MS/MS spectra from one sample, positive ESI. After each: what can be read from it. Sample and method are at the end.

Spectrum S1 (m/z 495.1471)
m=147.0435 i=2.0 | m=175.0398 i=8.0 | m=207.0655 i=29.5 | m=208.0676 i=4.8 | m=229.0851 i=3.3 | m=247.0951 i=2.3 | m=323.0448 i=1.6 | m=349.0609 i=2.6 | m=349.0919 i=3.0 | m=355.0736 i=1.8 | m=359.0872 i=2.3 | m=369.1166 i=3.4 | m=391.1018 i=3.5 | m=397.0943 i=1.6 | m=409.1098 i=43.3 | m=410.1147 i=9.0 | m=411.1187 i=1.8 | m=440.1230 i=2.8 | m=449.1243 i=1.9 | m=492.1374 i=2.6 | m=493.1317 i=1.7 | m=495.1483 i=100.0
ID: Likely COc1cc(C=CC(=O)OCC2OC(OC(C)(C)C(=O)O)C(O)C(O)C2O)cc(OC)c1O or a close isomer (C21H28O12, [M+Na]+). Class: Cinnamic acids and derivatives. (p = 0.72). Elutes at 2.8 min.
Assigned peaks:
147.0435 C9H7O2+
207.0655 C11H11O4+
229.0851 C14H13O3+
349.0919 C17H17O8+ (C4H11NaO4 lost)
391.1018 C19H19O9+ (C2H9NaO3 lost)
495.1483 C21H28NaO12+ precursor
Candidates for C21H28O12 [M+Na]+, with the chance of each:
COc1cc(C=CC(=O)OCC2OC(OC(C)(C)C(=O)O)C(O)C(O)C2O)cc(OC)c1O, p=72%
none of these, p=28%

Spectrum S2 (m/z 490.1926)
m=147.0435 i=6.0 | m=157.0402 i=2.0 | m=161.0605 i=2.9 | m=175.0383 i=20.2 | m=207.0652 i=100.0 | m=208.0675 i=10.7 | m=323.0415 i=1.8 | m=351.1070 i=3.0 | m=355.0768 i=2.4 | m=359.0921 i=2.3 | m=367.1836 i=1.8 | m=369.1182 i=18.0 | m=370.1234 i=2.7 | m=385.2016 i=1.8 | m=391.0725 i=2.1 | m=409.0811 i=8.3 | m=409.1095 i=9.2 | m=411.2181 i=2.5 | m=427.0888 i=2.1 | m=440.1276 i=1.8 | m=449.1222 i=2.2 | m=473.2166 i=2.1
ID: Tentatively COc1cc(C=CC(=O)OCC2OC(OC(C)(C)C(=O)O)C(O)C(O)C2O)cc(OC)c1O or a related isomer (C21H28O12, [M+NH4]+). (p = 0.52). Elutes at 2.8 min.
Assigned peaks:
147.0435 C9H7O2+
175.0383 C10H7O3+
207.0652 C11H11O4+
369.1182 C17H21O9+ (C4H11NO3 lost)
409.1095 C19H21O10+ (C2H11NO2 lost)
Candidates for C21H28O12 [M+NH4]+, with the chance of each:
COc1cc(C=CC(=O)OCC2OC(OC(C)(C)C(=O)O)C(O)C(O)C2O)cc(OC)c1O, p=43%
none of these, p=57%

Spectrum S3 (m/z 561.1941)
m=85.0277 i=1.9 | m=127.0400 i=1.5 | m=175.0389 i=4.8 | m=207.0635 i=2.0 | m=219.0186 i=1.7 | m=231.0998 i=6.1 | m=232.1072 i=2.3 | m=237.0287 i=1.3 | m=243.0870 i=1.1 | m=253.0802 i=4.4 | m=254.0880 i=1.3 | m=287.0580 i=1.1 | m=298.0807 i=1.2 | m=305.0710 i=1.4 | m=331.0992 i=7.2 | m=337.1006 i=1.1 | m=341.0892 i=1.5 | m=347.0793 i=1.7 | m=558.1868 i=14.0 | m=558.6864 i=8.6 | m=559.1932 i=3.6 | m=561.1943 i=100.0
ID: Tentative composition C26H34NaO12+. Elutes at 2.9 min.

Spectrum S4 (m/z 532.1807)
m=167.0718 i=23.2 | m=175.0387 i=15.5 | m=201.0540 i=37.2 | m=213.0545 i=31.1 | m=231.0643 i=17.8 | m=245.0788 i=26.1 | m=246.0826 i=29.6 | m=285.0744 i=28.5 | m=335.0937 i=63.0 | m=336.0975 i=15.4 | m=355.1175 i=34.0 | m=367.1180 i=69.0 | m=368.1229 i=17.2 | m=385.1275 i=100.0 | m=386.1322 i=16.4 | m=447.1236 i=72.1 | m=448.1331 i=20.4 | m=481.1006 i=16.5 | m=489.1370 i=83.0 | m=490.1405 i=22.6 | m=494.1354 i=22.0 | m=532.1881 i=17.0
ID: Tentative composition C26H30NO11+. A better scan would help confirm this. (p = 0.82). Elutes at 2.9 min.
Assigned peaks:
175.0387 C10H7O3+
201.0540 C12H9O3+
213.0545 C13H9O3+
231.0643 C13H11O4+
245.0788 C14H13O4+
246.0826 C6H16NO9+
285.0744 C16H13O5+
335.0937 C13H19O10+ (C13H11NO lost)
355.1175 C20H19O6+ (C6H11NO5 lost)
367.1180 C21H19O6+ (C5H11NO5 lost)
385.1275 C21H21O7+ (C5H9NO4 lost)
447.1236 C22H23O10+ (C4H7NO lost)
489.1370 C24H25O11+ (C2H5N lost)

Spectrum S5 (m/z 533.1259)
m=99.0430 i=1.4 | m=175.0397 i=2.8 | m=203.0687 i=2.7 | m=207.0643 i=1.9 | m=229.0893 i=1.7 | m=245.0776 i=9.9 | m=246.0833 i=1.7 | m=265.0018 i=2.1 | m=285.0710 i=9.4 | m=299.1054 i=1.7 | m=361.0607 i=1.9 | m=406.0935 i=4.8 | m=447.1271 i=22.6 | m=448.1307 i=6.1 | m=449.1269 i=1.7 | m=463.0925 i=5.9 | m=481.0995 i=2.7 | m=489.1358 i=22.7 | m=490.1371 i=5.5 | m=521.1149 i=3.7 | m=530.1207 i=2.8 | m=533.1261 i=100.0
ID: Tentative composition C23H26NaO13+. (p = 0.69). Elutes at 2.9 min.
Assigned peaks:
99.0430 C5H7O2+
175.0397 C10H7O3+
207.0643 C11H11O4+
229.0893 C7H17O8+
265.0018 C4H9O13+
481.0995 C21H21O13+ (C2H5Na lost)
489.1358 C22H26NaO11+ (CO2 lost)
533.1261 C23H26NaO13+ precursor

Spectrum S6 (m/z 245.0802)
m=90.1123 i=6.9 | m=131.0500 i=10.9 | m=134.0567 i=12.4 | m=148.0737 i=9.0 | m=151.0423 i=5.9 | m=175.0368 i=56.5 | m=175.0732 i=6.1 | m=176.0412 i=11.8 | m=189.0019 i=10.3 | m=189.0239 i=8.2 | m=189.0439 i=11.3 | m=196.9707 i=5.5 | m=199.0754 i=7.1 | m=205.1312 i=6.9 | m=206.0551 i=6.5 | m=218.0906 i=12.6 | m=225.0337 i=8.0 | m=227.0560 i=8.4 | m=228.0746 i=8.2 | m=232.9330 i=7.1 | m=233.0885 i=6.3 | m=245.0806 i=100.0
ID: Tentative composition C14H13O4+. Elutes at 2.9 min.

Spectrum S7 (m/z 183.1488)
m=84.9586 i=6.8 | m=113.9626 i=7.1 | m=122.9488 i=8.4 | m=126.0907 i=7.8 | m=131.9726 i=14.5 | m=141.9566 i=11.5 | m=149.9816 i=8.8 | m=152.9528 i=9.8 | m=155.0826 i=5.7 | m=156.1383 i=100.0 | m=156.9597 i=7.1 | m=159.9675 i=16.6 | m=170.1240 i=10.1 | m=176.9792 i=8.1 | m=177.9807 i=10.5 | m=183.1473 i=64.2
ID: Likely formula C10H18N2O ([M+H]+, ion C10H19N2O+). (p = 0.87). Elutes at 2.9 min.
Assigned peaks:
126.0907 C7H12NO+ (C3H7N lost)
156.1383 C9H18NO+ (HCN lost)
183.1473 C10H19N2O+ precursor

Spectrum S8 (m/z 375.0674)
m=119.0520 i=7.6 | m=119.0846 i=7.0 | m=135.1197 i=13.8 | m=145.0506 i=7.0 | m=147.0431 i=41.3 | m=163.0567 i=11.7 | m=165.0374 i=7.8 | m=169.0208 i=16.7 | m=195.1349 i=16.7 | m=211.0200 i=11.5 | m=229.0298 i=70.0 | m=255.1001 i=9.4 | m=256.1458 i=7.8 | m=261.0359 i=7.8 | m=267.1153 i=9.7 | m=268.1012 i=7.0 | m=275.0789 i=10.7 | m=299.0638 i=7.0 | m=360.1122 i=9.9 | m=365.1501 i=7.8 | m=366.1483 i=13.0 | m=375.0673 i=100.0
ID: Likely formula C16H16O9 ([M+Na]+, ion C16H16NaO9+). A better scan would help confirm this. (p = 0.90). Elutes at 3.0 min.
Assigned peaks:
119.0846 C9H11+
147.0431 C9H7O2+
165.0374 C5H9O6+
211.0200 C7H8NaO6+ (C9H8O3 lost)
229.0298 C7H10NaO7+ (C9H6O2 lost)
375.0673 C16H16NaO9+ precursor
Candidates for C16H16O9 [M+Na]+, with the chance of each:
COC(=O)CC(C(=O)O)C(OC(=O)C=Cc1ccc(O)cc1)C(=O)O, p=14%
COC(=O)C(CC(=O)O)C(OC(=O)C=Cc1ccc(O)cc1)C(=O)O (in silico), p=6%
none of these, p=80%

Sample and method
Sample origin: Citrus sinensis
Acquired on: maXis 4G
Preparation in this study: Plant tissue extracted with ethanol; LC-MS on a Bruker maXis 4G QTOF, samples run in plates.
Hlb disease rating: 5
Strain: Valencia
Material: Roots
Genotype: rootstock: Swingle
Health: Sick
Study: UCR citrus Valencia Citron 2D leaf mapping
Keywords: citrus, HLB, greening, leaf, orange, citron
